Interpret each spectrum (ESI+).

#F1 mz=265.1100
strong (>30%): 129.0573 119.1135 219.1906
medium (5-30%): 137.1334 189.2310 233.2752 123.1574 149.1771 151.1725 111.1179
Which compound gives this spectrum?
Fragments with one fitting formula: 137.1334 C10H17+, 111.1179 C8H15+. tR 7.3 min.

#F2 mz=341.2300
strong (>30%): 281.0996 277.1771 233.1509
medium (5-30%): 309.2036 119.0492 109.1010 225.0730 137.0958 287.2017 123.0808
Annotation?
Mass differences fit CH4O to 309.2036. Fragments with one fitting formula: 109.1010 C8H13+. tR 7.4 min.

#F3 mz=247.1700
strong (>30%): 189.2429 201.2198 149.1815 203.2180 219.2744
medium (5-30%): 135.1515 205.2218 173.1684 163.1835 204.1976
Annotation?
Composition C16H23O2+; not identified further. This scan alone may not settle the call. Some main peaks are unassigned, so the spectrum may be mixed. tR 8.3 min.

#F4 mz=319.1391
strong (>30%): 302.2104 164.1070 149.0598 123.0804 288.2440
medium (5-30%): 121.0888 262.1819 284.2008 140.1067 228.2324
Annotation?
Best ion formula, uncertain: C14H23O8+. This scan alone may not settle the call. tR 7.2 min.

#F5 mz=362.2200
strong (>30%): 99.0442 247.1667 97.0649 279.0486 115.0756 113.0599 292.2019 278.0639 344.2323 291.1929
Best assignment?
Unassigned. tR 7.4 min.

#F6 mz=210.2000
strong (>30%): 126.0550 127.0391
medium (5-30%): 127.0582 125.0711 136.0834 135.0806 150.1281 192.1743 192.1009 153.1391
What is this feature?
Not annotated. tR 8.7 min.

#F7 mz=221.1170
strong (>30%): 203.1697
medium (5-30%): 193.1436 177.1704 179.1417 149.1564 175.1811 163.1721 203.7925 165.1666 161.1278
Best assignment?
Composition C13H17O3+; not identified further. This scan alone may not settle the call. Some main peaks are unassigned, so the spectrum may be mixed. tR 7.5 min.

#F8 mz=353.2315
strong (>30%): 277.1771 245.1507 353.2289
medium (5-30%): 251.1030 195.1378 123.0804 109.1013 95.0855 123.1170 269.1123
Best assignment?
Fragments with one fitting formula: 123.1170 C9H15+, 109.1013 C8H13+, 95.0855 C7H11+. tR 7.5 min.

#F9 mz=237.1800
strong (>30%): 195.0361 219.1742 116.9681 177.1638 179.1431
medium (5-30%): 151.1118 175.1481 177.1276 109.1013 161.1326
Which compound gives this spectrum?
No annotation. tR 7.5 min.

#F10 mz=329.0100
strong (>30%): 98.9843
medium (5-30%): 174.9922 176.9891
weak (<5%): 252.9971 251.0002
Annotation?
Tentative formulas, best first: C11H10ClN4O4S+ (100% of fragment height). tR 8.4 min.

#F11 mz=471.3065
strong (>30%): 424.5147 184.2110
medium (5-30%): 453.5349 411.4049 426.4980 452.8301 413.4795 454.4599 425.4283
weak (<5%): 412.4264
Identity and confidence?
Best ion formula, uncertain: C24H43N2O7+. This scan alone may not settle the call. Some main peaks are unassigned, so the spectrum may be mixed. tR 8.8 min.

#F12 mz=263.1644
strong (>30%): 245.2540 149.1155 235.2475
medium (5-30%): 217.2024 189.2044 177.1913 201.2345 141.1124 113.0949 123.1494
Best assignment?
Composition C16H23O3+; not identified further. This scan alone may not settle the call. Some main peaks are unassigned, so the spectrum may be mixed. tR 7.2 min.

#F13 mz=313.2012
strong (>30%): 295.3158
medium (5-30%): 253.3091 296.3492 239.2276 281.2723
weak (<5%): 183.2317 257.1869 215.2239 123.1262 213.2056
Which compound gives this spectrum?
Best ion formula, uncertain: C17H29O5+. This scan alone may not settle the call. Some main peaks are unassigned, so the spectrum may be mixed. tR 7.3 min.

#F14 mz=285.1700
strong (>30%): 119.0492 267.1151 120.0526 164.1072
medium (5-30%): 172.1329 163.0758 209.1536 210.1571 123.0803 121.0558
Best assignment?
Not annotated. tR 7.1 min.

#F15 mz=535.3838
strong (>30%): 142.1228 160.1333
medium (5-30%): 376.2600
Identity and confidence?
Tentative formulas, best first: C29H51N4O5+ (100% of fragment height). tR 8.2 min.

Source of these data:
Sample origin: Homo sapiens
MS platform: LTQ Orbitrap Velos
Time: 36 h
Method: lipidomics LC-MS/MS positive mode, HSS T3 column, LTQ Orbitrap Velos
Treatment: icMERS-CoV infection
Material: primary human airway epithelial cells
Project: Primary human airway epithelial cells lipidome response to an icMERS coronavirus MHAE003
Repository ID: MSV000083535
